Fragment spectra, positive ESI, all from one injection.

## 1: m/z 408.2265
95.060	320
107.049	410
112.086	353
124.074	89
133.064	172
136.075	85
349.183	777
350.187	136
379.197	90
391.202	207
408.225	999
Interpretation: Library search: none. Tentative formulas, best first: C22H31N3NaO3+ (score 0.15, explains 91%); C19H35KN3O4+ (score 0.12, explains 91%). Observed at 173 s.

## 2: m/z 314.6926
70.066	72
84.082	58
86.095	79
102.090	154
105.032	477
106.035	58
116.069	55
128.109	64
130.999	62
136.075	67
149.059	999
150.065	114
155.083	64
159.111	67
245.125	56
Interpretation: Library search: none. Formula: undetermined. Small ions: 86.095 C5H12N+, 70.066 C4H8N+. Observed at 148 s.

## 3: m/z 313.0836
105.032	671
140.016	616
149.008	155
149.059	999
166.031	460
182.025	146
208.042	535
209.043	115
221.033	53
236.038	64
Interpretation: [M+H]+ of C13H16N2O5S, probably Acetaminophen mercapturate, CC(=O)Nc1ccc(O)c(SCC(NC(C)=O)C(=O)O)c1. Class: Carboxylic acids and derivatives. (p = 0.73). Observed at 106 s.
Peak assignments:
- 236.038 C11H10NO3S+ loss of C2H7NO2
- 208.042 C10H10NO2S+
- 182.025 C8H8NO2S+
- 166.031 C8H8NOS+
- 149.059 C9H9O2+
- 140.016 C6H6NOS+
- 105.032 C7H5O+
Chance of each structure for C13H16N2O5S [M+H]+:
- Acetaminophen mercapturate, CC(=O)Nc1ccc(O)c(SCC(NC(C)=O)C(=O)O)c1, p=0.73
- none of these, p=0.27

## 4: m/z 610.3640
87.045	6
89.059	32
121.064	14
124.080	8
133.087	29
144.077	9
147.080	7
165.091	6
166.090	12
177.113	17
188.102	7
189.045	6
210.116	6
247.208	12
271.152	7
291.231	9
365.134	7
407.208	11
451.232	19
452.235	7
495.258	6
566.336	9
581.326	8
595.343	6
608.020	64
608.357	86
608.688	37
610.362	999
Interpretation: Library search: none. Formula: undetermined. Small ions: 89.059 C4H9O2+, 87.045 C4H7O2+. Observed at 402 s.

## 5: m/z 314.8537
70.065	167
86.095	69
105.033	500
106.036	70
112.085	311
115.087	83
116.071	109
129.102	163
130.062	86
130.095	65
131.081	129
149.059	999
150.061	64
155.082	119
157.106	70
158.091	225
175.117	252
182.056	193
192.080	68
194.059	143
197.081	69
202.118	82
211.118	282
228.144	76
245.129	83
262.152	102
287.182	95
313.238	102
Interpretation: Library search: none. Formula: undetermined. Small ions: 86.095 C5H12N+, 70.065 C4H8N+. Observed at 155 s.

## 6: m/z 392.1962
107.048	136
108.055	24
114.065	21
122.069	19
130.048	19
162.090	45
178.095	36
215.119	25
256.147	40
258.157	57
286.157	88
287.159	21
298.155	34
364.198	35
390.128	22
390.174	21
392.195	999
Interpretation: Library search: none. Tentative formulas, best first: C23H26N3O3+ (score 0.47, explains 90%). Precursor loses CO to 364.198. Observed at 220 s.

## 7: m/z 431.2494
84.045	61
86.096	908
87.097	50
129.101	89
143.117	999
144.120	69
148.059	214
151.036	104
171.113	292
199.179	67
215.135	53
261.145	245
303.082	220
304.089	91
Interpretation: Ion formula probably C19H35N4O7+. This spectrum alone may not be enough to confirm it. (p = 0.55). Observed at 166 s.
Peak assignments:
- 199.179 C11H23N2O+
- 171.113 C8H15N2O2+
- 148.059 C5H10NO4+
- 143.117 C7H15N2O+
- 129.101 C6H13N2O+
- 86.096 C5H12N+
- 84.045 C4H6NO+

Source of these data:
Organism or sample type: Homo sapiens
MS platform: maXis
Method: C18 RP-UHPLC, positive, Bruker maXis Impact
Treatment: before probiotic supplement
Clinical group: pregnant
Material: vaginal swab
Study: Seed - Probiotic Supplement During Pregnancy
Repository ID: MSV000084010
